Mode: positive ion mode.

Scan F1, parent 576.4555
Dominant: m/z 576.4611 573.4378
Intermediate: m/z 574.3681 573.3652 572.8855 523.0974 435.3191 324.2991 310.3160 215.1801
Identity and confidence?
Tentative composition C33H63NNaO5+. This ion alone may not settle the call. Eluted at 573 s.

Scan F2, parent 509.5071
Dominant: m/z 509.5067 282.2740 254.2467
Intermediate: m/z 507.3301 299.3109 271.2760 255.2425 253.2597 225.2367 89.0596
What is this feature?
Tentative composition C32H65N2O2+. This scan alone may not settle the call. Eluted at 583 s.

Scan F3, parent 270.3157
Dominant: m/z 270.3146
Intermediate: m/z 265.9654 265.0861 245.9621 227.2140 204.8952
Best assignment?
Composition C18H40N+; not identified further. Eluted at 583 s.

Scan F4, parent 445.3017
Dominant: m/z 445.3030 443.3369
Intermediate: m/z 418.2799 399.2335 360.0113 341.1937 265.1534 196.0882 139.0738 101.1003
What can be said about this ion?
Formula: undetermined. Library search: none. Eluted at 561 s.

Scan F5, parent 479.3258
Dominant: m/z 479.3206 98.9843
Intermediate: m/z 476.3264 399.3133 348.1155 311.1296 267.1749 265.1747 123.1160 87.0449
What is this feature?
Small ions: 123.1160 C9H15+, 87.0449 C4H7O2+. Formula: undetermined. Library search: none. Eluted at 592 s.

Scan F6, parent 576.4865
Dominant: m/z 228.2055 227.2005 [C14H27O2+]
Intermediate: m/z 576.4857 [precursor] 574.3600 573.4344 573.3735 334.2190 283.2640 [C18H35O2+] 255.2362 206.1460
Annotation?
Tentative composition C32H66NO7+. This ion alone may not settle the call. Eluted at 556 s.

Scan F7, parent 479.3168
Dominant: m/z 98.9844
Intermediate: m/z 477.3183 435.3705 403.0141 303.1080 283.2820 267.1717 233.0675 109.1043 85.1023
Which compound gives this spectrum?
Tentative composition C28H47O4S+. This scan alone may not settle the call. Much of the strong signal is not assigned to this ion. Eluted at 588 s.

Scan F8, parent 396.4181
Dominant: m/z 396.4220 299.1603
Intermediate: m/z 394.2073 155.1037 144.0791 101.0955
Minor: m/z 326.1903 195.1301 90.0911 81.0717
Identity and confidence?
Tentative composition C26H54NO+. This scan alone may not settle the call. Eluted at 564 s.

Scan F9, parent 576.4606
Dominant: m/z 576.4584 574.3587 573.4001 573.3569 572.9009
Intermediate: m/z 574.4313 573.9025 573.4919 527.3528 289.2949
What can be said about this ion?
Tentative composition C33H63NNaO5+. This ion alone may not settle the call. Eluted at 575 s.

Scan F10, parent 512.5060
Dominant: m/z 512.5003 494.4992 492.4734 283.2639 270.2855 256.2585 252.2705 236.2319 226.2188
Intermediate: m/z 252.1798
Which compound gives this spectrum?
Tentative composition C32H66NO3+. This scan alone may not settle the call. Much of the strong signal is not assigned to this ion. Eluted at 561 s.

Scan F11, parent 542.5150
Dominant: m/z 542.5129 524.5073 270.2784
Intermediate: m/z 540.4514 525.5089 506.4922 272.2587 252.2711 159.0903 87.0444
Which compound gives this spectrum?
Composition C33H68NO4+; not identified further. This scan alone may not settle the call. Eluted at 564 s.

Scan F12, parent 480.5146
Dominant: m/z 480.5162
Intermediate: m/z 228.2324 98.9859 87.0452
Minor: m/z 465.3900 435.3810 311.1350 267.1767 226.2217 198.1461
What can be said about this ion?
Tentative composition C32H66NO+. This scan alone may not settle the call. Eluted at 572 s.

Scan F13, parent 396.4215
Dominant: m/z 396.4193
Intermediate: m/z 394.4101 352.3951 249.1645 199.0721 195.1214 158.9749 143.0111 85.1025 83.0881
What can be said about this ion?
Tentative composition C26H54NO+. This scan alone may not settle the call. Eluted at 565 s.

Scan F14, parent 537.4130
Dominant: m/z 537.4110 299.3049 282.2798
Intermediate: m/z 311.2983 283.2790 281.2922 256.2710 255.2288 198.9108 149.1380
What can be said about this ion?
Formula: undetermined. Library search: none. Eluted at 559 s.

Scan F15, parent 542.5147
Dominant: m/z 542.5172 [precursor] 524.5039 [C33H66NO3+ (loss of H2O)] 270.2787 [C17H36NO+]
Intermediate: m/z 540.4556 526.5089 525.5031 506.4959 271.2785 253.2673 252.2707
Annotation?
Tentatively the lipid Cer 33:0;O3 (C33H67NO4, [M+H]+). This scan alone may not settle the call. Eluted at 566 s.

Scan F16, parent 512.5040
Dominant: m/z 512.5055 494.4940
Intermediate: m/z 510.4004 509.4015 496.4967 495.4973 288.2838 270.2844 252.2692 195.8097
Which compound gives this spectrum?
Likely formula C32H65NO3 ([M+H]+, ion C32H66NO3+). Eluted at 563 s.

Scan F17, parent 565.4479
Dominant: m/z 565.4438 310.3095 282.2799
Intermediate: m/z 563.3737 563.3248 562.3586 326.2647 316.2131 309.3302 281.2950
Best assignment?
Tentative composition C32H62NaO6+. This ion alone may not settle the call. Much of the strong signal is not assigned to this ion. Eluted at 586 s.

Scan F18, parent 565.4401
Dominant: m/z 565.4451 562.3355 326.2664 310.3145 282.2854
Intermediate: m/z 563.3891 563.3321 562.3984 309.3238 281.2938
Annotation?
Tentative composition C32H62NaO6+. This ion alone may not settle the call. Eluted at 587 s.

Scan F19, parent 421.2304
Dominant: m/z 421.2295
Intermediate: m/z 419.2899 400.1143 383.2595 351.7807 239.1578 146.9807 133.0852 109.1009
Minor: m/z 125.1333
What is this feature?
Composition C18H39NaO7P+; not identified further. This scan alone may not settle the call. Eluted at 574 s.

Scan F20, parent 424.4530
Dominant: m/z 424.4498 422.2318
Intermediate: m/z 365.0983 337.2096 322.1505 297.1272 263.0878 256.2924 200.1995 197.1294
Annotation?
Tentative composition C28H58NO+. This scan alone may not settle the call. Eluted at 597 s.

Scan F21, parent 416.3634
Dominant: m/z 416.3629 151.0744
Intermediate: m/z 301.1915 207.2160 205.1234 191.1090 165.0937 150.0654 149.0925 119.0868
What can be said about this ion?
Formula: undetermined. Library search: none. Eluted at 565 s.

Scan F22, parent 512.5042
Dominant: m/z 512.5047 [precursor] 495.4936 494.4915 [C32H64NO2+ (loss of H2O)] 270.2786 [C17H36NO+]
Intermediate: m/z 510.3810 509.5458 288.2867 252.2677 [C17H34N+] 242.2464 [C15H32NO+] 160.0686
Which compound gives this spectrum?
Likely formula C32H65NO3 ([M+H]+, ion C32H66NO3+). Eluted at 562 s.

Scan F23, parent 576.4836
Dominant: m/z 227.2001 [C14H27O2+]
Intermediate: m/z 576.4863 [precursor] 574.3674 573.4142 573.3589 559.4650 447.2892 255.2336 199.1690 [C12H23O2+] 101.0956 [C6H13O+]
Identity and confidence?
Tentative composition C32H66NO7+. Eluted at 555 s.

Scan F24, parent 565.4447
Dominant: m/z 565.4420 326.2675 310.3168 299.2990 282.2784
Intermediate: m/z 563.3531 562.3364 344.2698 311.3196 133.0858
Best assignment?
Tentative composition C32H62NaO6+. This ion alone may not settle the call. Eluted at 585 s.

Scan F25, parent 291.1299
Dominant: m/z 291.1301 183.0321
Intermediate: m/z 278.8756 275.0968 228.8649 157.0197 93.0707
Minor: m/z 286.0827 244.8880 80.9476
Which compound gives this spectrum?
Tentative composition C20H20P+. Eluted at 596 s.

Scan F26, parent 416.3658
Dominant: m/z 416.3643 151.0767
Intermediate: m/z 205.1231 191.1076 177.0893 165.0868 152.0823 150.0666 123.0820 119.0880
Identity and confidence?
Formula: undetermined. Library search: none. Eluted at 567 s.

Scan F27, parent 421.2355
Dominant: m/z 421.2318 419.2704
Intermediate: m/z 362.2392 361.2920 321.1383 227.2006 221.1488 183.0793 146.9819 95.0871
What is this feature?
Tentative composition C18H39NaO7P+. This scan alone may not settle the call. Eluted at 576 s.

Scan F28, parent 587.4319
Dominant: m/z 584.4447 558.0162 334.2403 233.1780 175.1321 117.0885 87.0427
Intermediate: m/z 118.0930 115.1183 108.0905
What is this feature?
Tentative composition C36H59O6+. This scan alone may not settle the call. Eluted at 556 s.

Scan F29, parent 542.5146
Dominant: m/z 542.5149 [precursor] 525.5099 524.5042 [C33H66NO3+ (loss of H2O)]
Intermediate: m/z 540.5319 271.2787 270.2776 [C17H36NO+] 252.2687 [C17H34N+] 240.2703 109.1026
Minor: m/z 524.4554
Identity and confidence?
Probably Cer 33:0;O3, C33H67NO4, as [M+H]+. This scan alone may not settle the call. Eluted at 565 s.

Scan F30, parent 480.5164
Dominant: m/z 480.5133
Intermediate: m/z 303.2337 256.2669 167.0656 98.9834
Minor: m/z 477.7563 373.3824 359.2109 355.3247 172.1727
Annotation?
Tentative composition C32H66NO+. This scan alone may not settle the call. Eluted at 571 s.

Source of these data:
Sample origin: Homo sapiens
Acquired on: maXis
Study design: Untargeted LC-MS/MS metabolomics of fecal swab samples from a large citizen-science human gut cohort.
Clinical group: healthy
Extract: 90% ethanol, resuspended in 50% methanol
Material: feces
Title: AmericanGut3K dataset
Repository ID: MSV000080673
